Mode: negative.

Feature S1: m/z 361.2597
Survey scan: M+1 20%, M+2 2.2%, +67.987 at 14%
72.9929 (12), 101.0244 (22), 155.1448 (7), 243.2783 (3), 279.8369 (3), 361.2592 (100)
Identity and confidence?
Ion C19H37O6-, likely [M-H]- of C19H38O6; structure open. Eluted at 13.9 min. Energy setting: 30.
Peaks:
  m/z 72.9929 C2HO3-
  m/z 101.0244 C4H5O3-
  m/z 155.1448 C10H19O-
  m/z 361.2592 precursor
Possible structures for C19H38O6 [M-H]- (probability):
  2-(hydroxymethyl)-6-tridecoxyoxane-3,4,5-triol, CCCCCCCCCCCCCOC1OC(CO)C(O)C(O)C1O, p=48%
  6-(hydroxymethyl)-3-tridecoxyoxane-2,4,5-triol, CCCCCCCCCCCCCOC1C(O)OC(CO)C(O)C1O, p=4%
  5-dodecoxy-6-(hydroxymethyl)-2-methoxyoxane-3,4-diol, CCCCCCCCCCCCOC1C(CO)OC(OC)C(O)C1O, p=4%
  2-(hydroxymethyl)-6-(11-methyldodecoxy)oxane-3,4,5-triol, CC(C)CCCCCCCCCCOC1OC(CO)C(O)C(O)C1O, p=4%
  not listed, p=40%

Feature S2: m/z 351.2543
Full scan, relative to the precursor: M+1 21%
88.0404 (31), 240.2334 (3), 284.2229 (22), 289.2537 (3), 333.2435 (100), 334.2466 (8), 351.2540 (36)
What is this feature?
Neutral losses: H2O to 333.2435. Formula: undetermined. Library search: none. Eluted at 13.6 min. Energy setting: 30.

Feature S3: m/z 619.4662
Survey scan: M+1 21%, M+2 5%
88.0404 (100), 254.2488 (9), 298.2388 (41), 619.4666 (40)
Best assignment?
Formula candidates: C31H63N4O8- 0.13. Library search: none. Eluted at 13.9 min. Energy setting: 30.

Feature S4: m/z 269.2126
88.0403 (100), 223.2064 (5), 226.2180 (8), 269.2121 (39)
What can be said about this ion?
Ion formula probably C16H29O3-. Some main peaks are unassigned, so the spectrum may be mixed. Eluted at 14.0 min. Energy setting: 30.

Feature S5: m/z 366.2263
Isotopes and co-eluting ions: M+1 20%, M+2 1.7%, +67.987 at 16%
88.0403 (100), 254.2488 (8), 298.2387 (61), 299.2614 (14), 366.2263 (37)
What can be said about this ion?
Ion C18H33NNaO5-, likely [M-H+HCOONa]- of C17H33NO3; structure open. Class: Carboxylic acids and derivatives. Another ion of the same compound would help confirm this. Eluted at 13.9 min. Energy setting: 30.
Peaks:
  m/z 88.0403 C3H6NO2-
  m/z 254.2488 C16H32NO-
  m/z 298.2387 C17H32NO3-
  m/z 366.2263 precursor

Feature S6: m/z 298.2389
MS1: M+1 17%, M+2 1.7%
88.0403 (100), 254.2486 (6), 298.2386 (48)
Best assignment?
[M-H]- of C17H33NO3; a weak lead is Ala-C14:0, CCCCCCCCCCCCCC(=O)NC(C)C(=O)O or something close to it. Class: Carboxylic acids and derivatives. Eluted at 13.9 min. Energy setting: 30.
Peaks:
  m/z 88.0403 C3H6NO2-
  m/z 254.2486 C16H32NO-
  m/z 298.2386 precursor
Possible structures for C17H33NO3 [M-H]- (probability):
  Ala-C14:0, CCCCCCCCCCCCCC(=O)NC(C)C(=O)O, p=42%
  2-[methyl(tetradecanoyl)amino]acetic acid, CCCCCCCCCCCCCC(=O)N(C)CC(=O)O, p=27%
  not listed, p=31%

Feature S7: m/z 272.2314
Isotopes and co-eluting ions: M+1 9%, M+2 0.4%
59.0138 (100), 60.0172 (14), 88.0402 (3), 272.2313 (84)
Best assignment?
Composition C16H31O3-; not identified further. The selected precursor is its M+1 isotope peak. Eluted at 14.2 min. Energy setting: 30.

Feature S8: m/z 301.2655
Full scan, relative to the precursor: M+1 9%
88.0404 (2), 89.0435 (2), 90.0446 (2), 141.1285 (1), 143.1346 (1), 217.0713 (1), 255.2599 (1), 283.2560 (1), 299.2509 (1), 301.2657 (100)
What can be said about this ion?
Neutral losses: CH2O2 to 255.2599. Formula: undetermined. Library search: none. Eluted at 13.9 min. Energy setting: 30.

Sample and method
Mass spectrometer: Thermo Scientific Q Exactive Plus
